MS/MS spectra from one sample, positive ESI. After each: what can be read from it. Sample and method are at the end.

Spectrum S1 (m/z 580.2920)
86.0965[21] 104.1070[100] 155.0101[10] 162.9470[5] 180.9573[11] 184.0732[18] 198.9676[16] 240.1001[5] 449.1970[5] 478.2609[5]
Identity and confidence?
Low-mass fragments fit 104.1070 C5H14NO+, 86.0965 C5H12N+. Possible markers: 104.1070 (choline). No confident formula. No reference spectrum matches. Observed at 6.1 min.

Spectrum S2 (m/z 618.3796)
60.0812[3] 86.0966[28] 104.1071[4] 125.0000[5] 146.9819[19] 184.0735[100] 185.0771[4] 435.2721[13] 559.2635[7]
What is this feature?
Ion formula probably C31H57NO9P+. Observed at 6.4 min.
Annotated peaks: 86.0966 = C5H12N+; 104.1071 = C5H14NO+; 125.0000 = C2H6O4P+; 184.0735 = C5H15NO4P+

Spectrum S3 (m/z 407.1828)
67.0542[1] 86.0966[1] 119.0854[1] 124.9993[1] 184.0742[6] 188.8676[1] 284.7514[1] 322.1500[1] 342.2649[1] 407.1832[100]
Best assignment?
Low-mass fragments fit 119.0854 C9H11+, 86.0966 C5H12N+, 67.0542 C5H7+. No confident formula. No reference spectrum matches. Observed at 6.3 min.

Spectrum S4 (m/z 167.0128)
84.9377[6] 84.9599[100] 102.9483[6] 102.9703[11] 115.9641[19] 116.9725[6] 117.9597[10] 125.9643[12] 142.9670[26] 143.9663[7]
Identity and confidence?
Likely inorganic or metal-containing ion. Observed at 6.3 min.

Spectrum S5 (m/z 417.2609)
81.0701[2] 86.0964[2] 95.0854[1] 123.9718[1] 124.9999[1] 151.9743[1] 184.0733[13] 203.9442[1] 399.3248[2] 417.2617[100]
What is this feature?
Low-mass fragments fit 95.0854 C7H11+, 86.0964 C5H12N+, 81.0701 C6H9+. No confident formula. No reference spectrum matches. Observed at 6.3 min.

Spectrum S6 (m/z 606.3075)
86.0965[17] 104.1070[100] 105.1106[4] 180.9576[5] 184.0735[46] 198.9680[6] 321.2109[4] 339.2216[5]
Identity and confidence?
Low-mass fragments fit 104.1070 C5H14NO+, 86.0965 C5H12N+. Possible markers: 104.1070 (choline). No confident formula. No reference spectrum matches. Observed at 6.4 min.

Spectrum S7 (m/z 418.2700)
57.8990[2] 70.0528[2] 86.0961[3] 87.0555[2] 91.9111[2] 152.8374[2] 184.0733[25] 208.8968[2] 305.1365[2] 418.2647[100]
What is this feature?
Low-mass fragments fit 87.0555 C3H7N2O+, 86.0961 C5H12N+. Formula candidates: C23H36N3O4+ 0.40. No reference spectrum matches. Observed at 6.1 min.

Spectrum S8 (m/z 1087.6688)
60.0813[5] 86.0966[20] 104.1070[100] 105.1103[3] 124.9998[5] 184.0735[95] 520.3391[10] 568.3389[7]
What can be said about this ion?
Ion formula probably C56H101N2O14P2+. Observed at 6.0 min.
Annotated peaks: 60.0813 = C3H10N+; 86.0966 = C5H12N+; 104.1070 = C5H14NO+; 124.9998 = C2H6O4P+; 184.0735 = C5H15NO4P+

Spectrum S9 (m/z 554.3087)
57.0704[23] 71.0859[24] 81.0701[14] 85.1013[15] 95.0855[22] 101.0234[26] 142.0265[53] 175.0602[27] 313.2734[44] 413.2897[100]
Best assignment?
Likely the lipid PE 20:1;O2 (C25H48NO10P, [M+H]+). Observed at 6.4 min.
Annotated peaks: 57.0704 = C4H9+; 71.0859 = C5H11+; 81.0701 = C6H9+; 85.1013 = C6H13+; 95.0855 = C7H11+; 101.0234 = C4H5O3+; 142.0265 = C2H9NO4P+; 175.0602 = C7H11O5+; 313.2734 = C19H37O3+; 413.2897 = C23H41O6+

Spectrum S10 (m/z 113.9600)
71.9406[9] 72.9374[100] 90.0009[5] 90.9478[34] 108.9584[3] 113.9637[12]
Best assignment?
Likely inorganic or metal-containing ion. Observed at 6.4 min.

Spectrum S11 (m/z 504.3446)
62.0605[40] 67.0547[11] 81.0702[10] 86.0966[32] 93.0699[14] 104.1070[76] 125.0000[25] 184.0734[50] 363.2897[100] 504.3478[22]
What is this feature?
Likely formula C26H50NO6P ([M+H]+, ion C26H51NO6P+). Likely class: Glycerophospholipids. Observed at 6.2 min.
Annotated peaks: 62.0605 = C2H8NO+; 67.0547 = C5H7+; 81.0702 = C6H9+; 86.0966 = C5H12N+; 93.0699 = C7H9+; 104.1070 = C5H14NO+; 125.0000 = C2H6O4P+; 184.0734 = C5H15NO4P+; 363.2897 = C23H39O3+; 504.3478 = C26H51NO6P+ precursor

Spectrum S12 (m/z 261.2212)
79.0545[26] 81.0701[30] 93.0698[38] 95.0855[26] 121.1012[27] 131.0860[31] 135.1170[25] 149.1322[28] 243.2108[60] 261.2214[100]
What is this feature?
Tentatively the lipid FA 18:3 (C18H30O2, [M+H-H2O]+). Observed at 6.3 min.
Annotated peaks: 79.0545 = C6H7+; 81.0701 = C6H9+; 93.0698 = C7H9+; 95.0855 = C7H11+; 121.1012 = C9H13+; 131.0860 = C10H11+; 135.1170 = C10H15+; 149.1322 = C11H17+; 243.2108 = C18H27+; 261.2214 = C18H29O+ precursor

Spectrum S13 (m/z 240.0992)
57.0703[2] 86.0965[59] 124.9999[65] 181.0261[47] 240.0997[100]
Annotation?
[M]+ of C8H19NO5P; a weak lead is C[N+](C)(C)CCOP(=O)(O)OCCC=O or something close to it. Likely class: Organic phosphoric acids and derivatives. Observed at 6.1 min.
Candidates, with the chance of each: Glycero-3-phosphocholine, C[N+](C)(C)CCOP(=O)([O-])OCC(O)CO as [M+H-H2O]+ 0.30; C[N+](C)(C)CCOP(=O)(O)OCCC=O as [M]+ 0.21; C[N+](C)(C)CCOP(=O)([O-])OCC1CO1 as [M+H]+ 0.06; 2-oxopropyl 2-(trimethylazaniumyl)ethyl phosphate, CC(=O)COP(=O)([O-])OCC[N+](C)(C)C as [M]+ 0.06; something else 0.37
Annotated peaks: 86.0965 = C5H12N+; 124.9999 = C2H6O4P+; 181.0261 = C5H10O5P+; 240.0997 = C8H19NO5P+ precursor

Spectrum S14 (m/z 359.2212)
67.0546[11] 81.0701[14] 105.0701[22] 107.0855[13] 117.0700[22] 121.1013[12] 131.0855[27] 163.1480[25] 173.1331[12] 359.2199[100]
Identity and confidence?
Low-mass fragments fit 173.1331 C13H17+, 163.1480 C12H19+, 131.0855 C10H11+, 121.1013 C9H13+, 117.0700 C9H9+, 107.0855 C8H11+, 105.0701 C8H9+, 81.0701 C6H9+, 67.0546 C5H7+. No confident formula. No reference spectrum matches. Observed at 6.4 min.

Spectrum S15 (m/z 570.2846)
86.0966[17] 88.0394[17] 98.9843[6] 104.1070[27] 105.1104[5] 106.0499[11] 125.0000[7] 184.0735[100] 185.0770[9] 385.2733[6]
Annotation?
Tentatively the lipid LPS 22:6 (C28H44NO9P, [M+H]+). This scan alone may not settle the call. Observed at 6.1 min.
Annotated peaks: 86.0966 = C5H12N+; 88.0394 = C3H6NO2+; 98.9843 = H4O4P+; 104.1070 = C5H14NO+; 106.0499 = C3H8NO3+; 125.0000 = C2H6O4P+; 184.0735 = C5H15NO4P+; 385.2733 = C25H37O3+

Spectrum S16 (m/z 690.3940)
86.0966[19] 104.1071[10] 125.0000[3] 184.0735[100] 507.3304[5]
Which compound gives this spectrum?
The ion is C32H62NNaO11P+. Likely class: Glycerophospholipids. This scan alone may not settle the call. Observed at 6.2 min.
Annotated peaks: 86.0966 = C5H12N+; 104.1071 = C5H14NO+

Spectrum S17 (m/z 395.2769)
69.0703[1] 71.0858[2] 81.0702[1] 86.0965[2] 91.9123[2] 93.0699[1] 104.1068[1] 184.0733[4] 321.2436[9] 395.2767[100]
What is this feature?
Low-mass fragments fit 104.1068 C5H14NO+, 93.0699 C7H9+, 86.0965 C5H12N+, 81.0702 C6H9+, 71.0858 C5H11+, 69.0703 C5H9+. No confident formula. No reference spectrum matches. Observed at 6.3 min.

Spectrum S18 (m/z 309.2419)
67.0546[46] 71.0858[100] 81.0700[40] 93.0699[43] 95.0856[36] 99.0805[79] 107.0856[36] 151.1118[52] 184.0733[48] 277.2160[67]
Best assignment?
Neutral losses: CH4O to 277.2160. Low-mass fragments fit 151.1118 C10H15O+, 107.0856 C8H11+, 99.0805 C6H11O+, 95.0856 C7H11+, 93.0699 C7H9+, 81.0700 C6H9+, 71.0858 C5H11+, 67.0546 C5H7+. No confident formula. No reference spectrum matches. Observed at 6.2 min.

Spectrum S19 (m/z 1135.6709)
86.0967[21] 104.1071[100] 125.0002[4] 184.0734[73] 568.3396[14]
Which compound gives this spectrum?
Ion formula probably C60H101N2O14P2+. This scan alone may not settle the call. Observed at 6.0 min.
Annotated peaks: 86.0967 = C5H12N+; 104.1071 = C5H14NO+; 125.0002 = C2H6O4P+; 184.0734 = C5H15NO4P+

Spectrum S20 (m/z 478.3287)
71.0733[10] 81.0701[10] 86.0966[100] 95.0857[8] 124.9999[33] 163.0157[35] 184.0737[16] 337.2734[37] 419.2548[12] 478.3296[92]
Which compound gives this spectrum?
Likely the lipid LPC 16:0 (C24H50NO7P, [M+H-H2O]+). Observed at 6.1 min.
Annotated peaks: 81.0701 = C6H9+; 86.0966 = C5H12N+; 95.0857 = C7H11+; 124.9999 = C2H6O4P+; 163.0157 = C5H8O4P+; 184.0737 = C5H15NO4P+; 337.2734 = C21H37O3+; 419.2548 = C21H40O6P+; 478.3296 = C24H49NO6P+ precursor

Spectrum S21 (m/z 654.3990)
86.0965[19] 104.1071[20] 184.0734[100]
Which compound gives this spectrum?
Low-mass fragments fit 104.1071 C5H14NO+, 86.0965 C5H12N+. Possible markers: 104.1071 (choline). No confident formula. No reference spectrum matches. Observed at 6.2 min.

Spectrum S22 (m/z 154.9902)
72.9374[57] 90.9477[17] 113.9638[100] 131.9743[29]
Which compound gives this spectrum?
Likely inorganic or metal-containing ion. Observed at 6.1 min.

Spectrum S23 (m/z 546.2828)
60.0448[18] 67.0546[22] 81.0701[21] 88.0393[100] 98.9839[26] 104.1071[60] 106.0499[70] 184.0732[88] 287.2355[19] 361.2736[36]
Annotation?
Tentatively the lipid LPS 20:4 (C26H44NO9P, [M+H]+). Observed at 6.1 min.
Annotated peaks: 60.0448 = C2H6NO+; 67.0546 = C5H7+; 81.0701 = C6H9+; 88.0393 = C3H6NO2+; 98.9839 = H4O4P+; 104.1071 = C5H14NO+; 106.0499 = C3H8NO3+; 184.0732 = C5H15NO4P+; 361.2736 = C23H37O3+

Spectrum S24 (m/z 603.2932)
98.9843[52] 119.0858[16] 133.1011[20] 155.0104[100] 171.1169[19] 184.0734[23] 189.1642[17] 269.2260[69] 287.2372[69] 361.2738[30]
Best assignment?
Ion formula probably C29H48O11P+. Observed at 6.1 min.
Annotated peaks: 98.9843 = H4O4P+; 119.0858 = C9H11+; 133.1011 = C10H13+; 155.0104 = C3H8O5P+; 171.1169 = C13H15+; 184.0734 = C9H12O4+•; 189.1642 = C14H21+; 269.2260 = C20H29+; 287.2372 = C20H31O+; 361.2738 = C23H37O3+

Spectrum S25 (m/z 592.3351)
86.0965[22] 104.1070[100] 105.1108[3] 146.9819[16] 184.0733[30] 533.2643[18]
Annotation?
Tentatively the lipid LPC 22:5 (C30H52NO7P, [M+Na]+). Observed at 6.2 min.
Annotated peaks: 86.0965 = C5H12N+; 104.1070 = C5H14NO+; 146.9819 = C2H5NaO4P+; 533.2643 = C27H43NaO7P+

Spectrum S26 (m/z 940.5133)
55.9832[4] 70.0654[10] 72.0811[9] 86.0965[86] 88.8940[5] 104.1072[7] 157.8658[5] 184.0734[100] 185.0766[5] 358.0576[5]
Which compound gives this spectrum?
Low-mass fragments fit 104.1072 C5H14NO+, 86.0965 C5H12N+, 72.0811 C4H10N+, 70.0654 C4H8N+. No confident formula. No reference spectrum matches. Observed at 6.3 min.

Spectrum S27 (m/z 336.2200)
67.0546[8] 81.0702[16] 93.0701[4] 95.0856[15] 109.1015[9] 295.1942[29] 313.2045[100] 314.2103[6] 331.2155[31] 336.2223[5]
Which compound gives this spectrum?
Low-mass fragments fit 109.1015 C8H13+, 95.0856 C7H11+, 81.0702 C6H9+, 67.0546 C5H7+. No confident formula. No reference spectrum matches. Observed at 6.1 min.

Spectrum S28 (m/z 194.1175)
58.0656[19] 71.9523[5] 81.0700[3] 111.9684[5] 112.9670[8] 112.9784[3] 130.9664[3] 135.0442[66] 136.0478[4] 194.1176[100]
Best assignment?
Tentatively (4-carboxyphenyl)methyl-trimethylazanium, C[N+](C)(C)Cc1ccc(C(=O)O)cc1 (C11H16NO2, [M]+). Observed at 6.3 min.
Candidates for C11H16NO2 [M]+, with the chance of each: (4-carboxyphenyl)methyl-trimethylazanium, C[N+](C)(C)Cc1ccc(C(=O)O)cc1 0.51; something else 0.49
Annotated peaks: 58.0656 = C3H8N+; 81.0700 = C6H9+; 135.0442 = C8H7O2+; 194.1176 = C11H16NO2+ precursor

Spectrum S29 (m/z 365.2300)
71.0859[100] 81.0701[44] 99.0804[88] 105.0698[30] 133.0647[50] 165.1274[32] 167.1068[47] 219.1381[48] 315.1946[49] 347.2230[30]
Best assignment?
Ion formula probably C19H34NaO5+. This scan alone may not settle the call. Observed at 6.4 min.
Annotated peaks: 71.0859 = C5H11+; 81.0701 = C6H9+; 99.0804 = C6H11O+; 105.0698 = C8H9+; 133.0647 = C9H9O+; 165.1274 = C11H17O+; 167.1068 = C10H15O2+

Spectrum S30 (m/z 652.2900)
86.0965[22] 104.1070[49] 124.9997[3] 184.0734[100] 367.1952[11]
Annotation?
Low-mass fragments fit 104.1070 C5H14NO+, 86.0965 C5H12N+. Possible markers: 104.1070 (choline). No confident formula. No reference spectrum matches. Observed at 6.1 min.

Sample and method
Organism or sample type: Mus musculus
MS platform: Q Exactive
Preparation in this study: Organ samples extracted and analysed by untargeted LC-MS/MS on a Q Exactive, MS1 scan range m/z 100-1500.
Sex: female
Material: heart
Dataset: ABX 3D Mouse Plates 22-28
Repository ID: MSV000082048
